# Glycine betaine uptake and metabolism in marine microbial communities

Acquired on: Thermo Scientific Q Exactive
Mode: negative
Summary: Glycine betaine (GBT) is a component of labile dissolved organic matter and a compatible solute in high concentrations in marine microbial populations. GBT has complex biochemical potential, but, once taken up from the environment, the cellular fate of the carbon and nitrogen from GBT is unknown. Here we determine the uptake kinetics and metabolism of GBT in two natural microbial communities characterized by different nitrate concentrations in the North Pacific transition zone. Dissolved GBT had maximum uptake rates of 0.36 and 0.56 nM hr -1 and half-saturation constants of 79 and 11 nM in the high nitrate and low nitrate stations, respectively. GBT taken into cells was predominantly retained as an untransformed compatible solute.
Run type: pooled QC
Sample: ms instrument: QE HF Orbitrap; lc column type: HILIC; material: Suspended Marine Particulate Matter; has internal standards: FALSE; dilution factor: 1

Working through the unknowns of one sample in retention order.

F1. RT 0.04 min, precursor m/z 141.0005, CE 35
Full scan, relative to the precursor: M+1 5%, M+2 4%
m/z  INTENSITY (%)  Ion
63.961  100.0
93.033  15.5  C6H5O- (loss of OS)
141.001  58.7  precursor
[M-H]- of C6H6O2S; best candidate, uncertain: Phenylsulfinic acid, O=S(O)c1ccccc1.
Structure candidates for C6H6O2S [M-H]-, most likely first: Phenylsulfinic acid, O=S(O)c1ccccc1 0.54; not listed 0.46

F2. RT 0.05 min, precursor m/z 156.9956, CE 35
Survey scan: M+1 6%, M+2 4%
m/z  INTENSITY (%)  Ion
78.972  0.8
79.956  5.3
79.980  1.5
92.049  1.3
93.033  13.6  C6H5O- (loss of O2S)
93.053  12.1
116.896  0.6
124.906  0.5
156.996  100.0  precursor
[M-H]- of C6H6O3S; best candidate, uncertain: Benzenesulfonic acid, O=S(=O)(O)c1ccccc1. Class: Benzene and substituted derivatives.
Structure candidates for C6H6O3S [M-H]-, most likely first: Benzenesulfonic acid, O=S(=O)(O)c1ccccc1 0.66; not listed 0.34

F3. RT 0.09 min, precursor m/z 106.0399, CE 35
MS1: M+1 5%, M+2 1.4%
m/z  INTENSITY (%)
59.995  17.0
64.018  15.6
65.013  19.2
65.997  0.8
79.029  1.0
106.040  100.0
No formula scored well. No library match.
